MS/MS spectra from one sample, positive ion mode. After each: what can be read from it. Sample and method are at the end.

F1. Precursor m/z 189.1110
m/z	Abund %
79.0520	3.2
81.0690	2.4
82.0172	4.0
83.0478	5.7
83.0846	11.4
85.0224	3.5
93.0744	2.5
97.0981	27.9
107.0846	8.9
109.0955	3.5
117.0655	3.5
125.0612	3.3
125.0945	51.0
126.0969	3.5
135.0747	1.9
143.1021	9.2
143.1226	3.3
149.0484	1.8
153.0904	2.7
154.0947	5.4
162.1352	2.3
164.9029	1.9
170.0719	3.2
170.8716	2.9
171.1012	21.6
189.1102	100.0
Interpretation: Tentatively Azelaic acid, O=C(O)CCCCCCCC(=O)O (C9H16O4, [M+H]+). Likely class: Fatty Acyls. A better scan would help confirm this. (p = 0.64). tR 162 s.
Peak formulas, by exact mass: 189.1102 = precursor; 171.1012 = C9H15O3+; 153.0904 = C9H13O2+; 125.0945 = C8H13O+; 107.0846 = C8H11+; 83.0846 = C6H11+; 83.0478 = C5H7O+; 81.0690 = C6H9+
Ranked candidates for C9H16O4 [M+H]+: Azelaic acid, O=C(O)CCCCCCCC(=O)O, p=64%; other, p=36%

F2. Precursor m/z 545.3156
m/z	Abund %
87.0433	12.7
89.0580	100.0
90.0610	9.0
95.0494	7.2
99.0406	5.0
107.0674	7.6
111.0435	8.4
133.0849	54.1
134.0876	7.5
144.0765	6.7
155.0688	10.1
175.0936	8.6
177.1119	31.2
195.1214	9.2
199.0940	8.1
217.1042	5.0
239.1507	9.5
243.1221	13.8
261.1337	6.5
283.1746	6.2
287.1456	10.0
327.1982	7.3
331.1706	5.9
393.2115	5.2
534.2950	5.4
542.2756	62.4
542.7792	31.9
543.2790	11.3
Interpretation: Ion formula C24H49O13+; adduct and structure open. A better scan would help confirm this. tR 161 s.

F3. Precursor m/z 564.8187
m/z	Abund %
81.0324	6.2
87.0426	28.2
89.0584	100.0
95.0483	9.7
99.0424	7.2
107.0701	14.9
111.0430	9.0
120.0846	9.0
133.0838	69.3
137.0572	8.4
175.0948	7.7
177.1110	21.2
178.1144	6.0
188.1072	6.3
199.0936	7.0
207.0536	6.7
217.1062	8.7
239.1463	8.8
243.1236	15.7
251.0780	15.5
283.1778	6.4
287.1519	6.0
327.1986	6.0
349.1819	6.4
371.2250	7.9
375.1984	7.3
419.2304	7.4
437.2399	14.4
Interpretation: By mass alone: 107.0701 C4H11O3+, 89.0584 C4H9O2+, 87.0426 C4H7O2+. Often a marker: 89.0584 (polyethylene glycol unit); isomers are possible. No formula scored well. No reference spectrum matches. tR 161 s.

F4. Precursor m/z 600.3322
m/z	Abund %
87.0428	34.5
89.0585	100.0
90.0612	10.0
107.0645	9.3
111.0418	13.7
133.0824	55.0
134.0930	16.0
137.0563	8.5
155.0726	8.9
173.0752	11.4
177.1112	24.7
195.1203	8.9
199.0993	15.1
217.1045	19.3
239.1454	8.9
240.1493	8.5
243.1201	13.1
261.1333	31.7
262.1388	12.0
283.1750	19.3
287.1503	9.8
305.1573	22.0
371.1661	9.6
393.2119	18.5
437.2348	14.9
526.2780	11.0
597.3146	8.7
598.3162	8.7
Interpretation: By mass alone: 89.0585 C4H9O2+, 87.0428 C4H7O2+. Often a marker: 89.0585 (polyethylene glycol unit); isomers are possible. No formula scored well. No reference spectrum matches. tR 163 s.

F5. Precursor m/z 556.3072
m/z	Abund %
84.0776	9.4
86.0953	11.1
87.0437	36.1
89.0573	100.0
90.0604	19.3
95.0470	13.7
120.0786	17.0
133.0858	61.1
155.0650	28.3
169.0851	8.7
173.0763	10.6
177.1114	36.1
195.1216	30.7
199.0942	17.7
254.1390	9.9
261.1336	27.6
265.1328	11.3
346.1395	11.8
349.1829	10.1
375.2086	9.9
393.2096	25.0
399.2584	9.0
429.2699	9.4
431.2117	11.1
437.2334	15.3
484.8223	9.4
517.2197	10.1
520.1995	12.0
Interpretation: By mass alone: 133.0858 C6H13O3+, 87.0437 C4H7O2+, 86.0953 C5H12N+. Often a marker: 133.0858 (polyethylene glycol unit); isomers are possible. No formula scored well. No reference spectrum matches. tR 161 s.

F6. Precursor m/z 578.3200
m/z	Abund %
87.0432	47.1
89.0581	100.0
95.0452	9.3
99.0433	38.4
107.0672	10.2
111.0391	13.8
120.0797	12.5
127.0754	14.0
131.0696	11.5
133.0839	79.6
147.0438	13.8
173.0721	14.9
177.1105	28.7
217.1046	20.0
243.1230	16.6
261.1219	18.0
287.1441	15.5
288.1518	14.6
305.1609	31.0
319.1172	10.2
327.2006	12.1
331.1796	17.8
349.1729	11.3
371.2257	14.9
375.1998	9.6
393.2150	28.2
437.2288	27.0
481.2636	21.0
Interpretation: By mass alone: 127.0754 C7H11O2+, 120.0797 C8H10N+, 89.0581 C4H9O2+, 87.0432 C4H7O2+. Often a marker: 89.0581 (polyethylene glycol unit); isomers are possible. No formula scored well. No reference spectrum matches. tR 162 s.

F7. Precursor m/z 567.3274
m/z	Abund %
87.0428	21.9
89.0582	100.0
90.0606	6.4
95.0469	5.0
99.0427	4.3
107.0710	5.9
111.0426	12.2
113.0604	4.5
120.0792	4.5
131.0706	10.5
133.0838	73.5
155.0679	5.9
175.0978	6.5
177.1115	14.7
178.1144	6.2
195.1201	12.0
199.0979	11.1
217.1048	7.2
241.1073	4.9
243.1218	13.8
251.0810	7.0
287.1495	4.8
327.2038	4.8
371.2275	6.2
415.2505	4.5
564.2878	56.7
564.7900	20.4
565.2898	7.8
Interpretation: By mass alone: 89.0582 C4H9O2+, 87.0428 C4H7O2+. Often a marker: 89.0582 (polyethylene glycol unit); isomers are possible. No formula scored well. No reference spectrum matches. tR 162 s.

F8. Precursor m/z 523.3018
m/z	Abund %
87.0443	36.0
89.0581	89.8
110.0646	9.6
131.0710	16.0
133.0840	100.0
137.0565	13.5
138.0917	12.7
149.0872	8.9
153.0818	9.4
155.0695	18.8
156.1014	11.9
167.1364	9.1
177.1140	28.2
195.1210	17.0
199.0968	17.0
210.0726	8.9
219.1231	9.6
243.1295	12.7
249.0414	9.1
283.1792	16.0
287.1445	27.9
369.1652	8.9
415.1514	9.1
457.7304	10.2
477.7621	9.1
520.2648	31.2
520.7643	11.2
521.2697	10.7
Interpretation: Tentative composition C30H44NaO6+. tR 161 s.

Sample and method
Species: Homo sapiens
MS platform: maXis
This injection: clinical group: healthy; material: feces; method: reverse phase C18, ESI positive, maXis II; extract: methanol-water (1:1)
Project: twin study
Repository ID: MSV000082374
